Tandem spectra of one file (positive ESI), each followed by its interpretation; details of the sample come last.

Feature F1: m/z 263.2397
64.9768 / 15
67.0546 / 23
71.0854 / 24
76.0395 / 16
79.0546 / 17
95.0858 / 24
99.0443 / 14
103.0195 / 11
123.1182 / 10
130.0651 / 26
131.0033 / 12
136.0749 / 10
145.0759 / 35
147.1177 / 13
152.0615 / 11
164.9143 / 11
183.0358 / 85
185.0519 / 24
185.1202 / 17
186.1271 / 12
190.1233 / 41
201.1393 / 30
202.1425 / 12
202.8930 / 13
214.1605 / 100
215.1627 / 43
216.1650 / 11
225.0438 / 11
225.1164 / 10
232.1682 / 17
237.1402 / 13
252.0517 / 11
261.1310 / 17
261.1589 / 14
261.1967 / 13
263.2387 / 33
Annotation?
Ion formula C18H31O+; adduct and structure open. Another ion of the same compound would help confirm this. Some main peaks are unassigned, so the spectrum may be mixed. RT 37.9 min.

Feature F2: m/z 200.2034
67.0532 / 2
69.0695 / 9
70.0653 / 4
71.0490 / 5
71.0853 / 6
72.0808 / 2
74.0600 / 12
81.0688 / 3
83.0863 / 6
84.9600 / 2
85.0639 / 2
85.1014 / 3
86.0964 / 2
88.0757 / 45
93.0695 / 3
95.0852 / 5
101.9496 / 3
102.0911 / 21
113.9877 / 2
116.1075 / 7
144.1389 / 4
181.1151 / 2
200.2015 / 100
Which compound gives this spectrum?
Likely Dodecanamide, CCCCCCCCCCCC(N)=O or a close isomer (C12H25NO, [M+H]+). RT 38.1 min.
Candidates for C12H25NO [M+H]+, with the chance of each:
76% Dodecanamide, CCCCCCCCCCCC(N)=O
24% not listed
Peaks:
69.0695 C5H9+
70.0653 C4H8N+
71.0490 C4H7O+
71.0853 C5H11+
72.0808 C4H10N+
74.0600 C3H8NO+
83.0863 C6H11+
85.1014 C6H13+
86.0964 C5H12N+
88.0757 C4H10NO+
93.0695 C7H9+
95.0852 C7H11+
102.0911 C5H12NO+ (loss of C7H14)
116.1075 C6H14NO+ (loss of C6H12)
144.1389 C8H18NO+ (loss of C4H8)
200.2015 C12H26NO+ precursor

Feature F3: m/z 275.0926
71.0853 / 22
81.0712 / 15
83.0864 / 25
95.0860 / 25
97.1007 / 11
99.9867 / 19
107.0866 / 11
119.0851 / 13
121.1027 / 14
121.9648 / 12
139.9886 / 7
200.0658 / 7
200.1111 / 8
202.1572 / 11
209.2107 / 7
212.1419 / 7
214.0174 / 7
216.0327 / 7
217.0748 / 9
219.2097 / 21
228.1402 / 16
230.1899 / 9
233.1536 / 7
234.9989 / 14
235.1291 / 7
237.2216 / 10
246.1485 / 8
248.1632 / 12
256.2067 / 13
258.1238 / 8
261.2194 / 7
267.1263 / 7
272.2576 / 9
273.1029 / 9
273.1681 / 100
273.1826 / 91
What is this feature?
Low-mass fragments fit 119.0851 C9H11+, 97.1007 C7H13+, 95.0860 C7H11+, 71.0853 C5H11+. RT 37.6 min.

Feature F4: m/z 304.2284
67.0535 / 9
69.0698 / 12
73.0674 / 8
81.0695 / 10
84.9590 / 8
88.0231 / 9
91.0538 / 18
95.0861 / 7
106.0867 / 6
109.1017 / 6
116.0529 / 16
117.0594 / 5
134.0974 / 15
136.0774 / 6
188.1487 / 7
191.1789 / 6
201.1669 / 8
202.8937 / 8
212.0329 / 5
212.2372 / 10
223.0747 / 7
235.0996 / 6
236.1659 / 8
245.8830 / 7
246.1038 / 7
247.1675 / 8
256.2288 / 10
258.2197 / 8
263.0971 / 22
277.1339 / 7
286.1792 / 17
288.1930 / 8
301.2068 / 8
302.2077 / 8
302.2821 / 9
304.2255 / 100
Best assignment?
Ion formula probably C17H31NNaO2+. Another ion of the same compound would help confirm this. RT 38.0 min.

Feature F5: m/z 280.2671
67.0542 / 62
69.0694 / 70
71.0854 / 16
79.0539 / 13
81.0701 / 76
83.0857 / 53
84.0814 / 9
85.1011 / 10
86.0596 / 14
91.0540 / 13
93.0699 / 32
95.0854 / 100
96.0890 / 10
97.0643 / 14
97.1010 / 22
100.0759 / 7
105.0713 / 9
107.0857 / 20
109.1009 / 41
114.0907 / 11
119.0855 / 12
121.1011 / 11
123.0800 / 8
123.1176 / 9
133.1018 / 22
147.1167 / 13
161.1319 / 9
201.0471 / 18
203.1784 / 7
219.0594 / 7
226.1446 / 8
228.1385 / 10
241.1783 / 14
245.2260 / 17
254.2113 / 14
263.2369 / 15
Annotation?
Ion formula C18H34NO+; adduct and structure open. RT 37.6 min.
Peaks:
67.0542 C5H7+
69.0694 C5H9+
71.0854 C5H11+
79.0539 C6H7+
81.0701 C6H9+
83.0857 C6H11+
84.0814 C5H10N+
85.1011 C6H13+
86.0596 C4H8NO+
91.0540 C7H7+
93.0699 C7H9+
95.0854 C7H11+
97.0643 C6H9O+
97.1010 C7H13+
100.0759 C5H10NO+
107.0857 C8H11+
109.1009 C8H13+
114.0907 C6H12NO+
119.0855 C9H11+
121.1011 C9H13+
123.0800 C8H11O+
123.1176 C9H15+
133.1018 C10H13+
147.1167 C11H15+
245.2260 C18H29+ (loss of H2O + NH3)
263.2369 C18H31O+ (loss of NH3)

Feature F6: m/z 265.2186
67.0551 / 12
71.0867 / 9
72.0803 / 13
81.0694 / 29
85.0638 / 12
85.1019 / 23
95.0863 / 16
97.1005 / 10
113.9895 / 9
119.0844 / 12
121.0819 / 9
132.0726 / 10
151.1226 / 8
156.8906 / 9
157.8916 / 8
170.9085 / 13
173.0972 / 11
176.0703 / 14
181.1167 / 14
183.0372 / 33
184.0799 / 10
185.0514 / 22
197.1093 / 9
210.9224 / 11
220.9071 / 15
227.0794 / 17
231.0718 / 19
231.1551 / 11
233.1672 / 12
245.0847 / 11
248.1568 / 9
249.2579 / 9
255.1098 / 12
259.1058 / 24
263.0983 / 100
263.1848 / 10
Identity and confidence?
Ion formula probably C17H29O2+. Some main peaks are unassigned, so the spectrum may be mixed. RT 38.1 min.

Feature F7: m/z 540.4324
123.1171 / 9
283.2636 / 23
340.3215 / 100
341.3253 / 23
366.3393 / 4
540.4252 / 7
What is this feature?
C31H58NO6+; most likely C31H57NO6 as [M+H]+. No structure assigned. RT 37.8 min.
Candidates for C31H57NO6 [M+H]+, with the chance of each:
23% CCCCCCCCCCCCCCCC(=O)OCCN1C(C)(C)CC(OC(=O)CCC(=O)O)CC1(C)C (in silico)
77% not listed
Peaks:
123.1171 C9H15+
283.2636 C18H35O2+
340.3215 C21H42NO2+
540.4252 C31H58NO6+ precursor

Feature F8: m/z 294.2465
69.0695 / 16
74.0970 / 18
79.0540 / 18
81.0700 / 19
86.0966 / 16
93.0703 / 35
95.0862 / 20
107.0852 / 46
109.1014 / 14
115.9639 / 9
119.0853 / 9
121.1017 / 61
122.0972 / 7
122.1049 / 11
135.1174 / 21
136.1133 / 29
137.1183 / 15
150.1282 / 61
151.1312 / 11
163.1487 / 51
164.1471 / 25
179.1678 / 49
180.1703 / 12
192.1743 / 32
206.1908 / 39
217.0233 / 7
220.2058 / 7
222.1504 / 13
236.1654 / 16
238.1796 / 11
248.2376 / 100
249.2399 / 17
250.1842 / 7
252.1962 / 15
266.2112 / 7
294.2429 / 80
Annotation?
C18H32NO2+; most likely C18H31NO2 as [M+H]+. No structure assigned. Class: Carboxylic acids and derivatives. RT 37.7 min.
Peaks:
69.0695 C5H9+
74.0970 C4H12N+
79.0540 C6H7+
81.0700 C6H9+
86.0966 C5H12N+
93.0703 C7H9+
95.0862 C7H11+
107.0852 C8H11+
109.1014 C8H13+
119.0853 C9H11+
121.1017 C9H13+
122.0972 C8H12N+
135.1174 C10H15+
150.1282 C10H16N+
163.1487 C12H19+
192.1743 C13H22N+
206.1908 C14H24N+ (loss of C4H8O2)
220.2058 C15H26N+ (loss of C3H6O2)
236.1654 C14H22NO2+ (loss of C4H10)
238.1796 C14H24NO2+ (loss of C4H8)
248.2376 C17H30N+ (loss of CH2O2)
252.1962 C15H26NO2+ (loss of C3H6)
266.2112 C16H28NO2+ (loss of C2H4)
294.2429 C18H32NO2+ precursor

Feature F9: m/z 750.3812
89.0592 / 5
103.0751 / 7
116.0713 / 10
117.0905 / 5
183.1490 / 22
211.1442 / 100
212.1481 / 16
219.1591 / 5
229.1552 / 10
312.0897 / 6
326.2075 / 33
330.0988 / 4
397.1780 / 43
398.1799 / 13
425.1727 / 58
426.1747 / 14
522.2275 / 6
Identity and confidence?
Low-mass fragments fit 116.0713 C5H10NO2+, 103.0751 C5H11O2+, 89.0592 C4H9O2+. RT 37.8 min.

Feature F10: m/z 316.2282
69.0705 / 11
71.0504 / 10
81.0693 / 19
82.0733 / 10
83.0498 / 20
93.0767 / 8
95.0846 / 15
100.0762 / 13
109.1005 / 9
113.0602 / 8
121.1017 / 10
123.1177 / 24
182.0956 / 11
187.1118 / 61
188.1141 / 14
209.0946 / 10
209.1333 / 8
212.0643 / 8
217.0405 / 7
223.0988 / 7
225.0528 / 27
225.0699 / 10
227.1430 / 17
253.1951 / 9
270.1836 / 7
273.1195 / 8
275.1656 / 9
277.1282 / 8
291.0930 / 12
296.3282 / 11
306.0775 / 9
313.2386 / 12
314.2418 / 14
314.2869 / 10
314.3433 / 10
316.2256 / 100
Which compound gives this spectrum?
Ion formula C18H31NNaO2+; adduct and structure open. Another ion of the same compound would help confirm this. RT 38.1 min.

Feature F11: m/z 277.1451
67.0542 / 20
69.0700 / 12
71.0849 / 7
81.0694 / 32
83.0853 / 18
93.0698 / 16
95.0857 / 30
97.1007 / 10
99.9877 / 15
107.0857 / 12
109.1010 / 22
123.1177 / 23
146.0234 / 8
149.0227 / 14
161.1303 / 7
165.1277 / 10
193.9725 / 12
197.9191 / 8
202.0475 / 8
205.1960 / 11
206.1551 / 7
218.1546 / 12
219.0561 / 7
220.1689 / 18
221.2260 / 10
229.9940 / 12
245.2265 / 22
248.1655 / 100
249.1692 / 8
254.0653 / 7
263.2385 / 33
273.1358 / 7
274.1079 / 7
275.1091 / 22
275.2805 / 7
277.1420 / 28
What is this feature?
Ion formula probably C16H21O4+. The call may need more than this one scan. RT 38.1 min.

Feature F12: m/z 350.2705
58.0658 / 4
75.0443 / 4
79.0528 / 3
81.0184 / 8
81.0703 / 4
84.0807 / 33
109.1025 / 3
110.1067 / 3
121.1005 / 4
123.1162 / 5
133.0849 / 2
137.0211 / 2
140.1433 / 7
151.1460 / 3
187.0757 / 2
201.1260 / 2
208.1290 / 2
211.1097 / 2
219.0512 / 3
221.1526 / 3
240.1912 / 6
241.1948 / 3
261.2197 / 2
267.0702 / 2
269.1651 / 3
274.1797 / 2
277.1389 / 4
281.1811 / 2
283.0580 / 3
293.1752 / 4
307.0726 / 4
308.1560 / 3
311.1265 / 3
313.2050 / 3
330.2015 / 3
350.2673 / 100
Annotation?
Low-mass fragments fit 140.1433 C9H18N+, 84.0807 C5H10N+, 81.0703 C6H9+, 75.0443 C3H7O2+, 58.0658 C3H8N+. Often a marker: 84.0807 (lysine or pipecolate immonium); isomers are possible. RT 37.7 min.

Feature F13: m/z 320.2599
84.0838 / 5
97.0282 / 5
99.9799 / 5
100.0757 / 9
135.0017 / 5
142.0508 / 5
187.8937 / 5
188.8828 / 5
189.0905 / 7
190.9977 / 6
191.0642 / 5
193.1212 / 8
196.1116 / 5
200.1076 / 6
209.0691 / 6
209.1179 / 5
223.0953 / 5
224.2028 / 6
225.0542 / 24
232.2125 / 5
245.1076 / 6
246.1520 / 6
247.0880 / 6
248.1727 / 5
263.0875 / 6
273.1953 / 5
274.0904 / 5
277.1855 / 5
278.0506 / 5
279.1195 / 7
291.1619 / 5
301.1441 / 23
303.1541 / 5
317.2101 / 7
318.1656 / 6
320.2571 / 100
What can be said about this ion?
Low-mass fragments fit 100.0757 C5H10NO+, 97.0282 C5H5O2+. RT 37.9 min.

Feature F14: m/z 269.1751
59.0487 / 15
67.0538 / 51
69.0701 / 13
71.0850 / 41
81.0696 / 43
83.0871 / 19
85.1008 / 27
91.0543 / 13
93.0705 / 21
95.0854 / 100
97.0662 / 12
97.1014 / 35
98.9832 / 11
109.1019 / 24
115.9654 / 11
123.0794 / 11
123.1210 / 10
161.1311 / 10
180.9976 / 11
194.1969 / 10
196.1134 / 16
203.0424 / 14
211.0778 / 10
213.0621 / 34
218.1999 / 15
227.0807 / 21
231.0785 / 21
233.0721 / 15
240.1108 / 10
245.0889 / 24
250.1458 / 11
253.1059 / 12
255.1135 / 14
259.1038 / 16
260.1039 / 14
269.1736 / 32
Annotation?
Low-mass fragments fit 109.1019 C8H13+, 97.1014 C7H13+, 95.0854 C7H11+, 93.0705 C7H9+, 91.0543 C7H7+, 85.1008 C6H13+, 81.0696 C6H9+, 71.0850 C5H11+, 69.0701 C5H9+, 67.0538 C5H7+, 59.0487 C3H7O+. RT 37.9 min.

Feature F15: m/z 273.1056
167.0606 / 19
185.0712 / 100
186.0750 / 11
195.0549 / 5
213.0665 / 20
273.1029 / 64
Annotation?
Tentatively phenyl(9H-pyrido[3,4-b]indol-1-yl)methanone, O=C(c1ccccc1)c1nccc2c1[nH]c1ccccc12 (C18H12N2O, [M+H]+). RT 38.0 min.
Candidates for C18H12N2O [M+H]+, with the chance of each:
70% phenyl(9H-pyrido[3,4-b]indol-1-yl)methanone, O=C(c1ccccc1)c1nccc2c1[nH]c1ccccc12
30% not listed
Peaks:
167.0606 C11H7N2+
185.0712 C11H9N2O+ (loss of C7H4)
195.0549 C12H7N2O+ (loss of C6H6)
273.1029 C18H13N2O+ precursor

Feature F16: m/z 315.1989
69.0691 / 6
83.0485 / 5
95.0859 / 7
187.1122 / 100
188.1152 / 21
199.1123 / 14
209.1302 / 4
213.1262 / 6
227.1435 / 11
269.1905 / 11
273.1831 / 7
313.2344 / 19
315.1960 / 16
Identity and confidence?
Likely CC(C)c1ccc2c(c1)C(=O)CC1C(C)(C(=O)O)CCCC21C or a close isomer (C20H26O3, [M+H]+). Class: Prenol lipids. RT 37.7 min.
Candidates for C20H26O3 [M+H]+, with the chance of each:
43% CC(C)c1ccc2c(c1)C(=O)CC1C(C)(C(=O)O)CCCC21C
15% CC(C)c1ccc2c(c1)C(=O)CC1C(C)(OC=O)CCCC21C
42% not listed
Peaks:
69.0691 C5H9+
83.0485 C5H7O+
95.0859 C7H11+
187.1122 C13H15O+
199.1123 C14H15O+
227.1435 C16H19O+ (loss of C4H8O2)
269.1905 C19H25O+ (loss of CH2O2)
315.1960 C20H27O3+ precursor

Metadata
Mass spectrometer: maXis
Preparation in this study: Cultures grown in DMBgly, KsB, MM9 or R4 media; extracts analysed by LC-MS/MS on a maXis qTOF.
Medium: MM9
Run type: medium control
Title: Dataset Creation from GNPS Molcular Networking - Pseudomonas, streptomycetes, and Nocardia spp.
Tags: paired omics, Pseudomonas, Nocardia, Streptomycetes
